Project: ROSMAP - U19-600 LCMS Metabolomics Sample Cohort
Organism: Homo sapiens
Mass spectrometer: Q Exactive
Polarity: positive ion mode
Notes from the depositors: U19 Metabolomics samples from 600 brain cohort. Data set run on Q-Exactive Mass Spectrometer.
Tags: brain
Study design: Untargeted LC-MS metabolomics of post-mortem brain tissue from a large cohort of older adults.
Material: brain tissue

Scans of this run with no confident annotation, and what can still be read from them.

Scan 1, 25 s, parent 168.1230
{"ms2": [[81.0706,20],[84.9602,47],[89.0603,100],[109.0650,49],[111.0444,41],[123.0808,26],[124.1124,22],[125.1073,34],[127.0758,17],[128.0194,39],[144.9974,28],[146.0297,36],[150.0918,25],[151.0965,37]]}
Likely formula C6H14O4 ([M+NH4]+, ion C6H18NO4+). Some main peaks are unassigned, so the spectrum may be mixed.

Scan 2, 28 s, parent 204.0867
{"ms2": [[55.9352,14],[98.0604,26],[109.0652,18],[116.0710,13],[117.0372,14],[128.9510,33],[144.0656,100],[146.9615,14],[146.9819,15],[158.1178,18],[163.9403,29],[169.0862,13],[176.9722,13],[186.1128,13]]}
Likely formula C8H13NO5 ([M+H]+, ion C8H14NO5+). Some main peaks are unassigned, so the spectrum may be mixed.

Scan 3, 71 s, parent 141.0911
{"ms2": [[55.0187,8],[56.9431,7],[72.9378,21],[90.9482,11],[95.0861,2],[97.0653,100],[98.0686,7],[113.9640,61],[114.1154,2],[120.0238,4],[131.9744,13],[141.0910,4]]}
The ion is C8H13O2+. Some main peaks are unassigned, so the spectrum may be mixed.

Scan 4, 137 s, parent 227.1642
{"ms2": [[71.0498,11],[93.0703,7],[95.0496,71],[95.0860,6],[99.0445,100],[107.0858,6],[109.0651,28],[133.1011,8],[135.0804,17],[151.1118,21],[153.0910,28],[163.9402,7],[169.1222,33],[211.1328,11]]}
Likely formula C13H22O3 ([M+H]+, ion C13H23O3+).
Fragment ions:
m/z 211.1328 C12H19O3+ (CH4 lost)
m/z 169.1222 C10H17O2+ (C3H6O lost)
m/z 153.0910 C9H13O2+ (C4H10O lost)
m/z 151.1118 C10H15O+ (C3H8O2 lost)
m/z 133.1011 C10H13+ (C3H10O3 lost)
m/z 109.0651 C7H9O+
m/z 107.0858 C8H11+
m/z 99.0445 C5H7O2+
m/z 95.0860 C7H11+
m/z 95.0496 C6H7O+
m/z 93.0703 C7H9+
m/z 71.0498 C4H7O+

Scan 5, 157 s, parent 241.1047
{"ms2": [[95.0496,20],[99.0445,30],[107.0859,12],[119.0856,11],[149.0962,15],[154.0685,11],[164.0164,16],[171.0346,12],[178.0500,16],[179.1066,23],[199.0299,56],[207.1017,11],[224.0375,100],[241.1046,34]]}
Small ions: 99.0445 C5H7O2+.

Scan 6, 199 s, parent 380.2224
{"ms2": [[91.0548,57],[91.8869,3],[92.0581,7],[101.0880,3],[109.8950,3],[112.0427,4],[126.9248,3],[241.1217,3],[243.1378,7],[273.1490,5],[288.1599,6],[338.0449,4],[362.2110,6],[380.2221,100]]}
The ion is C24H30NO3+. This scan alone may not settle the call.
Fragment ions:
m/z 380.2221 precursor
m/z 288.1599 C17H22NO3+ (C7H8 lost)
m/z 273.1490 C17H21O3+
m/z 243.1378 C16H19O2+
m/z 91.0548 C7H7+

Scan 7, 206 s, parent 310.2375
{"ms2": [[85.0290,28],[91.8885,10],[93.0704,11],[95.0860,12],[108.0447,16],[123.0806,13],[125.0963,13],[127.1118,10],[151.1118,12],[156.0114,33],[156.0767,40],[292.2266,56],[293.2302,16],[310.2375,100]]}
The ion is C18H32NO3+.
Fragment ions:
m/z 310.2375 precursor
m/z 151.1118 C10H15O+
m/z 127.1118 C8H15O+
m/z 125.0963 C8H13O+
m/z 123.0806 C8H11O+
m/z 108.0447 C6H6NO+
m/z 95.0860 C7H11+
m/z 93.0704 C7H9+
m/z 85.0290 C4H5O2+

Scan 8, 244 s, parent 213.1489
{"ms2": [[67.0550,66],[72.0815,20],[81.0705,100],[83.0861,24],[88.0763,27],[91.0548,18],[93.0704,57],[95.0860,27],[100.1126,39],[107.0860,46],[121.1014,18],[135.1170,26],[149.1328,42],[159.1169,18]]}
Mass differences fit 3 H2O to 159.1169, CH2O2 + H2O to 149.1328. Small ions: 149.1328 C11H17+, 135.1170 C10H15+, 121.1014 C9H13+, 107.0860 C8H11+, 95.0860 C7H11+, 93.0704 C7H9+, 83.0861 C6H11+, 81.0705 C6H9+.

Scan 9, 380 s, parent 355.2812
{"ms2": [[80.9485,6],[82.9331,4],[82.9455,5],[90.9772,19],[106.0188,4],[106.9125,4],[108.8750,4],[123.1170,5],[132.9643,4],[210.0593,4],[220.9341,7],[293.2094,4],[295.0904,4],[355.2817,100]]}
The ion is C19H40NaO4+. Another ion of the same compound would help confirm this.

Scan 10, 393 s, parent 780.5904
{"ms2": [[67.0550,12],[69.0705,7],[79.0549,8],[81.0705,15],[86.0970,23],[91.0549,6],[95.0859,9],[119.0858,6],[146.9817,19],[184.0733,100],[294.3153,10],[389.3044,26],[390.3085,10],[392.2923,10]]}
Likely formula C45H82NO7P ([M+H]+, ion C45H83NO7P+). Class: Glycerophospholipids.
Fragment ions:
m/z 392.2923 C20H43NO4P+
m/z 184.0733 C5H15NO4P+
m/z 119.0858 C9H11+
m/z 95.0859 C7H11+
m/z 91.0549 C7H7+
m/z 86.0970 C5H12N+
m/z 81.0705 C6H9+
m/z 79.0549 C6H7+
m/z 69.0705 C5H9+
m/z 67.0550 C5H7+

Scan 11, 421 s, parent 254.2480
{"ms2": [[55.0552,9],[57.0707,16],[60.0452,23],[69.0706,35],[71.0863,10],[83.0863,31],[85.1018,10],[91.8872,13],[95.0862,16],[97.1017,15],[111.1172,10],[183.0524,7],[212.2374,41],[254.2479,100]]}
Likely formula C16H31NO ([M+H]+, ion C16H32NO+).
Fragment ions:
m/z 254.2479 precursor
m/z 212.2374 C14H30N+ (C2H2O lost)
m/z 111.1172 C8H15+
m/z 97.1017 C7H13+
m/z 95.0862 C7H11+
m/z 85.1018 C6H13+
m/z 83.0863 C6H11+
m/z 71.0863 C5H11+
m/z 69.0706 C5H9+
m/z 60.0452 C2H6NO+
m/z 57.0707 C4H9+
m/z 55.0552 C4H7+
